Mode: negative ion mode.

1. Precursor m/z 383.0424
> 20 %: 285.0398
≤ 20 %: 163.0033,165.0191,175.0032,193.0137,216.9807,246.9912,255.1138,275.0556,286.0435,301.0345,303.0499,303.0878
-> C16H15O9S-; most likely C16H16O9S as [M-H]-. No structure assigned. A better scan would help confirm this. Estimated probability 0.86. The spectrum may be mixed. tR 3.5 min. Collision energy 30.
Peak formulas, by exact mass: 303.0878 C16H15O6- loss of SO3; 303.0499 C15H11O7- loss of CH4O2S; 285.0398 C15H9O6- loss of CH6O3S; 275.0556 C14H11O6-; 246.9912 C8H7O7S-; 193.0137 C9H5O5-

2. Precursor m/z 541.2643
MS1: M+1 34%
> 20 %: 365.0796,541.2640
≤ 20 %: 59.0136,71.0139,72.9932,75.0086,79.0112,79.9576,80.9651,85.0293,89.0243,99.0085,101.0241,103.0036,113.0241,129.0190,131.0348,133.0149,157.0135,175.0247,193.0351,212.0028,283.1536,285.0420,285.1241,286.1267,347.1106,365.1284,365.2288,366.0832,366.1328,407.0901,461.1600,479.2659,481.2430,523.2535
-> C27H41O11-; most likely C27H42O11 as [M-H]-. No structure assigned. tR 3.5 min. Collision energy 30.

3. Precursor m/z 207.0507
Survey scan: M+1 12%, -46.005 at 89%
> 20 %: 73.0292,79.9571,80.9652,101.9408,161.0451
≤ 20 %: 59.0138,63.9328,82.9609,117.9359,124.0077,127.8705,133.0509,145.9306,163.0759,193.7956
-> Composition C7H11O7-; not identified further. A better scan would help confirm this. Estimated probability 0.97. tR 3.5 min. Collision energy 30.
Peak formulas, by exact mass: 161.0451 C6H9O5- loss of CH2O2; 133.0509 C5H9O4- loss of C2H2O3; 73.0292 C3H5O2-; 59.0138 C2H3O2-

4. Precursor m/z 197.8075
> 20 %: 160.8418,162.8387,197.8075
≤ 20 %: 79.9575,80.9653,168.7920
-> Reads as inorganic or metal-containing ion. A better scan would help confirm this. Estimated probability 0.78. tR 3.6 min. Collision energy 30.

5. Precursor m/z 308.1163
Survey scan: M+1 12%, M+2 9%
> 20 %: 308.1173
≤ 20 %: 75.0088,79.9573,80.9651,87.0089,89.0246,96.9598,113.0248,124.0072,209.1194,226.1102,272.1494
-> C12H22NO6S-; most likely C12H23NO6S as [M-H]-. No structure assigned. Class: Fatty Acyls. Estimated probability 0.83. tR 3.6 min. Collision energy 30.
Peak formulas, by exact mass: 308.1173 C12H22NO6S- precursor; 124.0072 C2H6NO3S-; 113.0248 C5H5O3-; 96.9598 HO4S-; 89.0246 C3H5O3-; 87.0089 C3H3O3-; 80.9651 HO3S-; 75.0088 C2H3O3-
Possible structures for C12H23NO6S [M-H]- (probability): O=C(O)CCCCCCCCC(=O)NCCS(=O)(=O)O (in silico) 0.13; none of these 0.87

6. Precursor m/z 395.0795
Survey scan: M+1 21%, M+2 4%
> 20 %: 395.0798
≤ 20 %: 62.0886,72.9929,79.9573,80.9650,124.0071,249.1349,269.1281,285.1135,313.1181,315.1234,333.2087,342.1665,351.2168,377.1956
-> C18H19O8S-; most likely C18H20O8S as [M-H]-. No structure assigned. A better scan would help confirm this. Estimated probability 0.74. tR 3.6 min. Collision energy 30.
Peak formulas, by exact mass: 395.0798 C18H19O8S- precursor; 315.1234 C18H19O5- loss of SO3; 285.1135 C17H17O4-; 80.9650 HO3S-; 72.9929 C2HO3-

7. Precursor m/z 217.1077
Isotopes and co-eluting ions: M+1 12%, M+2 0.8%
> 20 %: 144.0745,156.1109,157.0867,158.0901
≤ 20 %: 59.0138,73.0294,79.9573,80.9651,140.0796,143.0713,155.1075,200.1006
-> Composition C10H17O5-; not identified further. Much of the strong signal is not assigned to this ion. tR 3.6 min. Collision energy 30.

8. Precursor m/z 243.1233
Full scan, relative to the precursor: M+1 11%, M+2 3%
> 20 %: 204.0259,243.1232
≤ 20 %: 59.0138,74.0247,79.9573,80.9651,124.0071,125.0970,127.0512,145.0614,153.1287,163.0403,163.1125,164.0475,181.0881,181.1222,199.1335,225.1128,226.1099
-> Composition C12H19O5-; not identified further. A better scan would help confirm this. tR 3.6 min. Collision energy 30.

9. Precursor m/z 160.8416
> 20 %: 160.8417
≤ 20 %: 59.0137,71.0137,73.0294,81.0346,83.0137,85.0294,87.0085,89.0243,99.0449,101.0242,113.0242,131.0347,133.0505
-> No confident match or formula. tR 3.6 min. Collision energy 30.

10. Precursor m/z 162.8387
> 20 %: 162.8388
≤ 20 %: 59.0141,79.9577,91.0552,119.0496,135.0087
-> Not annotated. tR 3.6 min. Collision energy 30.

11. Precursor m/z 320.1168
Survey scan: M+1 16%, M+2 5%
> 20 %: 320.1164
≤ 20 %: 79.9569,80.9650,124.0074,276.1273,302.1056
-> C13H22NO6S-; most likely C13H23NO6S as [M-H]-. No structure assigned. Estimated probability 0.89. tR 3.6 min. Collision energy 30.
Peak formulas, by exact mass: 320.1164 C13H22NO6S- precursor; 302.1056 C13H20NO5S- loss of H2O; 276.1273 C12H22NO4S- loss of CO2; 124.0074 C2H6NO3S-; 80.9650 HO3S-
Possible structures for C13H23NO6S [M-H]- (probability): O=C(O)CC1(CC(=O)NCCCS(=O)(=O)O)CCCCC1 0.15; CC1CCCC(CC(=O)O)(CC(=O)NCCS(=O)(=O)O)C1 (in silico) 0.03; none of these 0.82

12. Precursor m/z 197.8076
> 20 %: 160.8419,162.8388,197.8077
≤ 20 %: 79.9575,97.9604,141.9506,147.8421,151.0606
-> Reads as inorganic or metal-containing ion. A better scan would help confirm this. Estimated probability 0.78. tR 3.6 min. Collision energy 30.

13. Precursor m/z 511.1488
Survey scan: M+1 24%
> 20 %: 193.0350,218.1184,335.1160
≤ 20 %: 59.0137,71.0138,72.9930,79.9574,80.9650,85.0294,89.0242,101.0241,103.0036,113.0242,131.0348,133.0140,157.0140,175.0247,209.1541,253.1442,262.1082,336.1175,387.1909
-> Mass differences fit C6H8O6 to 335.1160. tR 3.6 min. Collision energy 30.

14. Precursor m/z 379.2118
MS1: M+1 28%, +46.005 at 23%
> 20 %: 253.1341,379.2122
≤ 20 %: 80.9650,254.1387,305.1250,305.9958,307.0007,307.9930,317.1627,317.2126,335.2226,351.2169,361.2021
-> Best ion formula, uncertain: C21H31O6-. A better scan would help confirm this. tR 3.7 min. Collision energy 30.

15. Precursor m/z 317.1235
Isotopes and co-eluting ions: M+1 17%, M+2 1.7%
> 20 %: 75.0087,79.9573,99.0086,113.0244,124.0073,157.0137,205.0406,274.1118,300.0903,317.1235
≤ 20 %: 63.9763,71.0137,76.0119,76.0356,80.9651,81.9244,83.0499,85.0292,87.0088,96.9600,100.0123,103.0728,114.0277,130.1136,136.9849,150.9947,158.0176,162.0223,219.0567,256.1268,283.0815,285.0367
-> Best ion formula, uncertain: C14H21O8-. Much of the strong signal is not assigned to this ion. tR 3.7 min. Collision energy 30.

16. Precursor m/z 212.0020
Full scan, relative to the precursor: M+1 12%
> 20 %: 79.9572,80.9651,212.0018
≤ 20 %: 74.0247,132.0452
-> Tentatively Indoxyl sulfate, O=S(=O)(O)Oc1c[nH]c2ccccc12 (C8H7NO4S, [M-H]-). Class: Organic sulfuric acids and derivatives. Estimated probability 0.64. tR 3.7 min. Collision energy 30.
Peak formulas, by exact mass: 212.0018 C8H6NO4S- precursor; 132.0452 C8H6NO- loss of SO3; 80.9651 HO3S-
Possible structures for C8H7NO4S [M-H]- (probability): Indoxyl sulfate, O=S(=O)(O)Oc1c[nH]c2ccccc12 0.64; O=S(=O)(O)Oc1ccc2[nH]ccc2c1 (in silico) 0.03; none of these 0.33

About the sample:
Sample origin: Mus musculus
Instrument: Thermo Orbitrap Exploris 120
Run details: dose: 0 mg/kg; time: 8 weeks; treatment: saline control (gavage); strain: C57BL/6J; material: ileal contents; extract: 80% methanol-water
Project: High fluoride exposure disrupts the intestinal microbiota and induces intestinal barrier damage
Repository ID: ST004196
